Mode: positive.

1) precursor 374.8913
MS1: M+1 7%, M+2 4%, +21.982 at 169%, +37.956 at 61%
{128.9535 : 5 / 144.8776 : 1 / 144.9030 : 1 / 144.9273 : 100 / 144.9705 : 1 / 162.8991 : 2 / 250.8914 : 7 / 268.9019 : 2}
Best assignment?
Likely inorganic or metal-containing ion. Confidence 0.80. Retention time: 1126 s. Energy setting: 35.

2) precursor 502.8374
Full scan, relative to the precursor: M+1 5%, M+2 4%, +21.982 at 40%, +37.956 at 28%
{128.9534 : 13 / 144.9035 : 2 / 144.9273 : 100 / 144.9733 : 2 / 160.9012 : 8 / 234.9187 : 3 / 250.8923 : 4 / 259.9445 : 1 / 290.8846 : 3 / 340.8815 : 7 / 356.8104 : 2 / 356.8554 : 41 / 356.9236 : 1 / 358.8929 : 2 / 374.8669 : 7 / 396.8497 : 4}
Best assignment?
Likely inorganic or metal-containing ion. Confidence 0.80. Retention time: 1133 s. Energy setting: 35.

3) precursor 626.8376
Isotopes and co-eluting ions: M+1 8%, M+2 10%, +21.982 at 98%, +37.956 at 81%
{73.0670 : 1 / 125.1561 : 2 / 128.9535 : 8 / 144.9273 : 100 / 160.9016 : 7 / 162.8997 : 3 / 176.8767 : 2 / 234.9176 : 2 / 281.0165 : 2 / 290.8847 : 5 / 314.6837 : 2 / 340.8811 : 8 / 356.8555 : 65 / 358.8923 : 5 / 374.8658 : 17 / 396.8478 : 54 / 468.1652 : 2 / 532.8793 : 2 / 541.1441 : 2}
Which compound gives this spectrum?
Likely inorganic or metal-containing ion. Confidence 0.65. Retention time: 1136 s. Energy setting: 35.

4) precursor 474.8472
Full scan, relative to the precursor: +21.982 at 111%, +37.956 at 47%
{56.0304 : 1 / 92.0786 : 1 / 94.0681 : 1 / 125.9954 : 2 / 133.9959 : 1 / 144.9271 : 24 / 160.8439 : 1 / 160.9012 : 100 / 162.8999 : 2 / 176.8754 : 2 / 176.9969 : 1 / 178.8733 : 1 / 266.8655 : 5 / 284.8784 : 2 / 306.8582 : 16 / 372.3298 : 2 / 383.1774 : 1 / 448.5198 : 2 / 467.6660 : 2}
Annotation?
Likely inorganic or metal-containing ion. Confidence 0.80. Retention time: 1143 s. Energy setting: 35.

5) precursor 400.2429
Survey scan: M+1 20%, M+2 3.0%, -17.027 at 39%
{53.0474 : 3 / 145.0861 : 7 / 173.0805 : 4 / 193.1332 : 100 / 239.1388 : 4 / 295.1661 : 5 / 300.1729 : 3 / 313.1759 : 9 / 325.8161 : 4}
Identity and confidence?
Tentative formulas, best first: C19H34N3O6+ (87% of fragment height). Top candidate: [M+H]+ of C19H33N3O6. Assuming C19H34N3O6+: main product ions: 313.1759 C15H25N2O5+, 295.1661 C15H23N2O4+, 239.1388 C12H19N2O3+, 193.1332 C11H17N2O+, 145.0861 C7H13O3+. Retention time: 1174 s. Energy setting: 35.

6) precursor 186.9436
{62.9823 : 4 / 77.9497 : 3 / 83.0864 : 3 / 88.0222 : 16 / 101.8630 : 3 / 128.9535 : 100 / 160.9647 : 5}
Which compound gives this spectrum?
Likely inorganic or metal-containing ion. Confidence 0.80. The spectrum may be mixed. Retention time: 1237 s. Energy setting: 35.

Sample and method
Species: Mus musculus
MS platform: Thermo Q Exactive Orbitrap
Preparation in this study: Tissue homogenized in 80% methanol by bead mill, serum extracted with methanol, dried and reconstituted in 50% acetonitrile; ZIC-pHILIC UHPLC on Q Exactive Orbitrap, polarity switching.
Sample metadata: time: embryonic day 10; genotype: Akita diabetic dam; material: fetal heart; treatment: 13C-glucose infusion of dam for 3 hours; health: diabetic pregnancy (hyperglycemic)
Study: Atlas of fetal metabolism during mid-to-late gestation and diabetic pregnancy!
